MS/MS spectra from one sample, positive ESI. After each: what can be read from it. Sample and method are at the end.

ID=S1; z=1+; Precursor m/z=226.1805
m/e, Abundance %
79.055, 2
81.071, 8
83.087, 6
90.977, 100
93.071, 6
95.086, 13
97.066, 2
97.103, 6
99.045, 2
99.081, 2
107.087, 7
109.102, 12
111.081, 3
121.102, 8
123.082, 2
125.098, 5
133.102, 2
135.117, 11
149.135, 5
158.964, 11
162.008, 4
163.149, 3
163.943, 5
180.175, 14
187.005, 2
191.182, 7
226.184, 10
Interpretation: Ion formula probably C13H24NO2+. Much of the strong signal is not assigned to this ion. Retention time: 4.8 min.

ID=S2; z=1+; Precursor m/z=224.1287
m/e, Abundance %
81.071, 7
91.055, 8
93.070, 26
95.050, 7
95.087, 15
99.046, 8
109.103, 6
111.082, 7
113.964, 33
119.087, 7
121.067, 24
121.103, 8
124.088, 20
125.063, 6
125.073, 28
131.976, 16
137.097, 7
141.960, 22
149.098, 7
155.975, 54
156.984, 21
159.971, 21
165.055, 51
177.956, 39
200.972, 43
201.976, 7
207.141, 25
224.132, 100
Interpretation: Precursor loses C3H9N to 165.055, C2H5NO2 to 149.098, C5H7NO3 to 95.087. Low-mass fragments fit 137.097 C9H13O+, 121.103 C9H13+, 111.082 C7H11O+, 109.103 C8H13+, 95.087 C7H11+, 95.050 C6H7O+, 93.070 C7H9+, 91.055 C7H7+, 81.071 C6H9+. Commonly read as 91.055 (benzyl or tropylium), though other structures fit. Retention time: 4.7 min.

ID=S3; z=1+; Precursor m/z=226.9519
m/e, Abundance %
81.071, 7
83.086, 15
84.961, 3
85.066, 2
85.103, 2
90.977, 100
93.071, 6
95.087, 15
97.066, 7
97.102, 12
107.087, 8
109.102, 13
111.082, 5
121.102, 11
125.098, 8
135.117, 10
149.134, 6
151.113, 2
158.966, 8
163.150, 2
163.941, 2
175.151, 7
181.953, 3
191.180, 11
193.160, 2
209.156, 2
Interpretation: Probably not a sample metabolite as such: salt cluster ion, C3H3O6Na4+. Retention time: 4.8 min.

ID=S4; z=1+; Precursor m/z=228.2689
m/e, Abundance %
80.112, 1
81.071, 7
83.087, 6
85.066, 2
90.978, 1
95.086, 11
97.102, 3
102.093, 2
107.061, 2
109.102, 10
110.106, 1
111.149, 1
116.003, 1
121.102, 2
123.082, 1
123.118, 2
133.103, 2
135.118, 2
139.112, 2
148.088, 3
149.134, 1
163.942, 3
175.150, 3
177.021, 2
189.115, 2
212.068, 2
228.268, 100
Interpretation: The ion is C15H34N+. This scan alone may not settle the call. Retention time: 4.9 min.

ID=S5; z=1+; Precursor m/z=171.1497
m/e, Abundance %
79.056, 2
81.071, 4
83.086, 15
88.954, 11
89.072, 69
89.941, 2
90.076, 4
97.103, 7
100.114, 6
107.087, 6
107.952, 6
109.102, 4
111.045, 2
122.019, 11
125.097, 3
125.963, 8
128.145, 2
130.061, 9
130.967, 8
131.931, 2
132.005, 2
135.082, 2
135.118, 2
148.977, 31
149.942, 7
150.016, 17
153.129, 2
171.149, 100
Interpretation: C9H19N2O+; most likely C9H18N2O as [M+H]+. No structure assigned. Retention time: 4.5 min.

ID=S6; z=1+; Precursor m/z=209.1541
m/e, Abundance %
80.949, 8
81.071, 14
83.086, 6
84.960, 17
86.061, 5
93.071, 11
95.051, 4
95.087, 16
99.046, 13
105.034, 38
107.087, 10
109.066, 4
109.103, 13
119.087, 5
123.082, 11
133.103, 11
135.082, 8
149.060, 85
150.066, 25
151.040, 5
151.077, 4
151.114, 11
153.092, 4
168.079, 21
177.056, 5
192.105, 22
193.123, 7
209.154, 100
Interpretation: Ion formula probably C13H21O2+. This spectrum alone may not be enough to confirm it. Much of the strong signal is not assigned to this ion. Retention time: 4.6 min.

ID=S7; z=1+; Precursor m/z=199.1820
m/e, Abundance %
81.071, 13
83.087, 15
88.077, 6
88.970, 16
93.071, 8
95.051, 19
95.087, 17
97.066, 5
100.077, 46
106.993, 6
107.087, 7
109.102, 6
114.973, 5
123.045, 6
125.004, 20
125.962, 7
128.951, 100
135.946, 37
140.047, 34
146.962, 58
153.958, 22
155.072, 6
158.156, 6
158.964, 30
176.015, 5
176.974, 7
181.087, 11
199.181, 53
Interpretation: Low-mass fragments fit 158.156 C9H20NO+, 109.102 C8H13+, 97.066 C6H9O+, 88.077 C4H10NO+, 83.087 C6H11+, 81.071 C6H9+. Retention time: 4.7 min.

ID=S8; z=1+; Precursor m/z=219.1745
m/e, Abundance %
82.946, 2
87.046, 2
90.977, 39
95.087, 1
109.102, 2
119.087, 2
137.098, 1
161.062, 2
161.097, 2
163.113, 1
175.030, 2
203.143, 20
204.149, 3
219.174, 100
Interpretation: Ion formula probably C15H23O+. Retention time: 4.9 min.

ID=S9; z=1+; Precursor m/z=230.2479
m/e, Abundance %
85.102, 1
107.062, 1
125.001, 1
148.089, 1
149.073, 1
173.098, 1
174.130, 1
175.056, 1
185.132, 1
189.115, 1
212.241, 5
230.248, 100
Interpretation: Ion formula probably C14H32NO+. Retention time: 4.4 min.

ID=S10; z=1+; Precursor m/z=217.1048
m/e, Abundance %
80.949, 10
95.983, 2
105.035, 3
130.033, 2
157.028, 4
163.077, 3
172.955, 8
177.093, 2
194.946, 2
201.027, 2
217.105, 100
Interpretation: Likely inorganic or metal-containing ion. Retention time: 4.5 min.

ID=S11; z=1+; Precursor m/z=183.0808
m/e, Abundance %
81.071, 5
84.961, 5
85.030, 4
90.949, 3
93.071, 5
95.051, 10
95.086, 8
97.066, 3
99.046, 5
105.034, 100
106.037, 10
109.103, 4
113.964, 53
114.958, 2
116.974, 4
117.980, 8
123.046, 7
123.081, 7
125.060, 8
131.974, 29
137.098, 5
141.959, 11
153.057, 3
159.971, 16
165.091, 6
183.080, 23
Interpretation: C13H10O, seen as [M+H]+; assigned to Benzophenone, O=C(c1ccccc1)c1ccccc1. Much of the strong signal is not assigned to this ion. Retention time: 5.0 min.

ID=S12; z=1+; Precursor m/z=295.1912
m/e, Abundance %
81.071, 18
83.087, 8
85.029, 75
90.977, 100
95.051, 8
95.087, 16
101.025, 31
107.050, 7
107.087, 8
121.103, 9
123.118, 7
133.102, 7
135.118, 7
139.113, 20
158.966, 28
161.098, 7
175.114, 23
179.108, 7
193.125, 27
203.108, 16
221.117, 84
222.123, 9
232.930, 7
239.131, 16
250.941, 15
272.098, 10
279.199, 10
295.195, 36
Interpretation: The ion is C17H27O4+. Retention time: 4.9 min.

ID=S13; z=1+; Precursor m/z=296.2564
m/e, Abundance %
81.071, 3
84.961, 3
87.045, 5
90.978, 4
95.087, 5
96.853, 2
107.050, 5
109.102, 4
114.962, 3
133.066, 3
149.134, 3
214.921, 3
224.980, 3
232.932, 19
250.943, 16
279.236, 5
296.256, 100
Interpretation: Low-mass fragments fit 95.087 C7H11+, 87.045 C4H7O2+, 81.071 C6H9+. Retention time: 4.5 min.

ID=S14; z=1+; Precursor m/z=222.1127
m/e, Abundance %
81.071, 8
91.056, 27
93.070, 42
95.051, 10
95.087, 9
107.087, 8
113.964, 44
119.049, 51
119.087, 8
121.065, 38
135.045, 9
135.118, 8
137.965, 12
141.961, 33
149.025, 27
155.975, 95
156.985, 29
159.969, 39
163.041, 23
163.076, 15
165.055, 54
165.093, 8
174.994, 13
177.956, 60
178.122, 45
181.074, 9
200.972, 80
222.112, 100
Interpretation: The ion is C12H16NO3+. This scan alone may not settle the call. Much of the strong signal is not assigned to this ion. Retention time: 4.7 min.

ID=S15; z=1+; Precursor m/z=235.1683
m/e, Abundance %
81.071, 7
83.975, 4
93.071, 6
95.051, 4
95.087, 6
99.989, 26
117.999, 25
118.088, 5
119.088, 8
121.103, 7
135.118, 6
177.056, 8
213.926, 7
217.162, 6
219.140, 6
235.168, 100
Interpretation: Low-mass fragments fit 95.087 C7H11+, 81.071 C6H9+. Retention time: 4.9 min.

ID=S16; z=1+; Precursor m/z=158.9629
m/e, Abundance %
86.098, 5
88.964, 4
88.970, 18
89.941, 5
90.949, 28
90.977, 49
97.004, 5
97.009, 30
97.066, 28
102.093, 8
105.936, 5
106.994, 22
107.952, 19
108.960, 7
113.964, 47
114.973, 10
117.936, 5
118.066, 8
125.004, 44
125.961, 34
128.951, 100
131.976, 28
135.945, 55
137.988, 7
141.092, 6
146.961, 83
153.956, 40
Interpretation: Likely inorganic or metal-containing ion. Retention time: 4.6 min.

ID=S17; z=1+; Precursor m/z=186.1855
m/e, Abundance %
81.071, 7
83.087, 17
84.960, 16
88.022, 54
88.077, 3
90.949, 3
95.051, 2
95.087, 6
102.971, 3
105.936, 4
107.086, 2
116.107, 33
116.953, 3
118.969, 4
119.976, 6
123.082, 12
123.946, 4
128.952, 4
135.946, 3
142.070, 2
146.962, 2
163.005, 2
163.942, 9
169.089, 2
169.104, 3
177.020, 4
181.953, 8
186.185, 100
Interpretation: Ion formula probably C11H24NO+. Retention time: 4.9 min.

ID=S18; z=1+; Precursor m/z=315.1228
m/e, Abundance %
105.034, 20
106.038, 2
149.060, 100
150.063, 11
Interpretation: [M+H]+ of C18H18O5; probably Diethylene glycol dibenzoate, O=C(OCCOCCOC(=O)c1ccccc1)c1ccccc1 or a near isomer. Retention time: 4.4 min.
Ranked candidates for C18H18O5 [M+H]+: Diethylene glycol dibenzoate, O=C(OCCOCCOC(=O)c1ccccc1)c1ccccc1 (0.42) | other (0.58)
Annotated peaks: 105.034: C7H5O+ | 149.060: C9H9O2+

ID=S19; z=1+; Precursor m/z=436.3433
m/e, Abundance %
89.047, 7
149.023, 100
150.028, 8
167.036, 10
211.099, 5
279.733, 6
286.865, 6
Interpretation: C26H46NO4+; most likely C26H42O4 as [M+NH4]+. No structure assigned. Class: Benzene and substituted derivatives. Retention time: 4.9 min.
Ranked candidates for C26H42O4 [M+NH4]+: Dinonyl phthalate, CCCCCCCCCOC(=O)c1ccccc1C(=O)OCCCCCCCCC (0.10) | dinonan-2-yl benzene-1,3-dicarboxylate, CCCCCCCC(C)OC(=O)c1cccc(C(=O)OC(C)CCCCCCC)c1 (0.03) | Di(2,6-dimethyl-4-heptyl) phthalate, CC(C)CC(CC(C)C)OC(=O)c1ccccc1C(=O)OC(CC(C)C)CC(C)C (0.03) | other (0.84)
Annotated peaks: 149.023: C8H5O3+

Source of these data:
Source given for the study: Homo sapiens
Mass spectrometer: Q Exactive
Preparation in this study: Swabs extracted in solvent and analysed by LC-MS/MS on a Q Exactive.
Sample: material: car surface swab; area: passenger
Project: MS Group 3 through 3
Accession: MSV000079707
